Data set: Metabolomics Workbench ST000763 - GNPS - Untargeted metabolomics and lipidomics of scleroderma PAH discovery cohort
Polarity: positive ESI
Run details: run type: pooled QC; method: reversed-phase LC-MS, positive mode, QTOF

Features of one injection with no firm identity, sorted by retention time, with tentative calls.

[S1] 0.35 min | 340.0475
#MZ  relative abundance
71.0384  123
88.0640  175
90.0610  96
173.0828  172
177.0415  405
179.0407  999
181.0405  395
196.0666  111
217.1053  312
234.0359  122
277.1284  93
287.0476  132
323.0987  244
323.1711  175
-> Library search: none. No confident formula.

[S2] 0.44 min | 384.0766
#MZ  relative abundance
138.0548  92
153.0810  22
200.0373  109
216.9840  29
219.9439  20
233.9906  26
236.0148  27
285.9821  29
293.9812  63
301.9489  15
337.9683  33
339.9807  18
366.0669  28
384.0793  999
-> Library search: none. Tentative formulas, best first: C16H18NO8S+ 0.11. Losses from the precursor: H2O to 366.0669.

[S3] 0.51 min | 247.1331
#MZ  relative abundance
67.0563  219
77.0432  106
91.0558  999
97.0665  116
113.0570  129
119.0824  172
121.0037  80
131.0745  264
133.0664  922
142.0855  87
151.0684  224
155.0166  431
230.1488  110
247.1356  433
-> Best ion formula, uncertain: C15H19O3+. Another ion of the same compound would help confirm this.

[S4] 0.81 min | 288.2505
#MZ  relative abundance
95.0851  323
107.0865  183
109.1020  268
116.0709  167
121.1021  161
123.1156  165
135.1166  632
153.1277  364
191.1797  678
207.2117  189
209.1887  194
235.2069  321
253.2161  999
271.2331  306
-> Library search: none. No confident formula.

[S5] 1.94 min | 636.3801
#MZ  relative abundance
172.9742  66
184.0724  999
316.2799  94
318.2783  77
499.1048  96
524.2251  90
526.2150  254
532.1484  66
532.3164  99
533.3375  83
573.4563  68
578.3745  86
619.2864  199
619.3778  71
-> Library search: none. No confident formula.

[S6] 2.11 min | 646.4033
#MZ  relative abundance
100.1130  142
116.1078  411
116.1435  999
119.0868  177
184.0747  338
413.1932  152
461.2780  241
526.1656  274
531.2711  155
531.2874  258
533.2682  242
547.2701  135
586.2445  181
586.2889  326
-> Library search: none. No confident formula. Low-mass fragments fit 119.0868 C9H11+, 116.1435 C7H18N+, 116.1078 C6H14NO+, 100.1130 C6H14N+.

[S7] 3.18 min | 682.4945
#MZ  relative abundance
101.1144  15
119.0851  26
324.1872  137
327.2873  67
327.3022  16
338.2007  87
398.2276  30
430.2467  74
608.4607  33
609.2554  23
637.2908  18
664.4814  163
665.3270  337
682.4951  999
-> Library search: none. No confident formula. Losses from the precursor: H2O to 664.4814. Low-mass fragments fit 119.0851 C9H11+.

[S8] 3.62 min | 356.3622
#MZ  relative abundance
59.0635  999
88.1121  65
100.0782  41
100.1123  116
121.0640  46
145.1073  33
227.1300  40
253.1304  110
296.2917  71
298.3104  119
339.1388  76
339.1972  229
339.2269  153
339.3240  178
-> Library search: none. No confident formula. Low-mass fragments fit 100.1123 C6H14N+, 88.1121 C5H14N+.

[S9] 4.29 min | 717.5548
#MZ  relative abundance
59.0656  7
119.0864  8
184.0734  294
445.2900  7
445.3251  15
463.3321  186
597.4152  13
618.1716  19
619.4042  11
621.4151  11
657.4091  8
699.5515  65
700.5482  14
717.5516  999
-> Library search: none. Tentative formulas, best first: C39H78N2O7P+ 0.14.

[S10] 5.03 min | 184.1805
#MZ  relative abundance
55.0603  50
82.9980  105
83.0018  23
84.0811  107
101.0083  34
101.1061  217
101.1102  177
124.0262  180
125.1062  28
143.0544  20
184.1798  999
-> Best ion formula, uncertain: C10H22N3+. Another ion of the same compound would help confirm this.

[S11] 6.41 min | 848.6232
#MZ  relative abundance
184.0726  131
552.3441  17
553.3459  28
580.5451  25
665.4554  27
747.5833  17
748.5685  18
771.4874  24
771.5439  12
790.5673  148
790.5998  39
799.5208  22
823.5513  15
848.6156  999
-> Best ion formula, uncertain: C49H87NO8P+. This scan alone may not settle the call.

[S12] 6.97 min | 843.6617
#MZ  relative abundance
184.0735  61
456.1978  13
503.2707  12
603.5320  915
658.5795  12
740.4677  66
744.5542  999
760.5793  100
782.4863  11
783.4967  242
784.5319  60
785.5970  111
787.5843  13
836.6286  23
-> Tentatively the lipid PC 40:2 (C48H92NO8P, [M+H]+). What was isolated is the M+1 isotope of that ion. (p = 0.62)

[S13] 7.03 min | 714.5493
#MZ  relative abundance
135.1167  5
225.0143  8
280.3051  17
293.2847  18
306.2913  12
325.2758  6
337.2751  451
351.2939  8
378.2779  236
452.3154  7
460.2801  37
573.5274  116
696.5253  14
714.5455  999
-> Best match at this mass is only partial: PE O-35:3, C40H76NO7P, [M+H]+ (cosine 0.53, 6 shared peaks). No confident formula. Losses from the precursor: C2H8NO4P to 573.5274.

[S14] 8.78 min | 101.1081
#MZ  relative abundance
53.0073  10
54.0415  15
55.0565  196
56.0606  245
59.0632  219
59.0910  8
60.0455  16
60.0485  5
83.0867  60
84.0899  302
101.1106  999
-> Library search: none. No confident formula.

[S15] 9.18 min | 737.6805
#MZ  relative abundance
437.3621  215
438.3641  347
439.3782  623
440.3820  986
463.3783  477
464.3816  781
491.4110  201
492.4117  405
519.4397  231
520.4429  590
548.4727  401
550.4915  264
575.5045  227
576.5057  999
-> Best ion formula, uncertain: C46H90NO5+. What was isolated is the M+1 isotope of that ion.
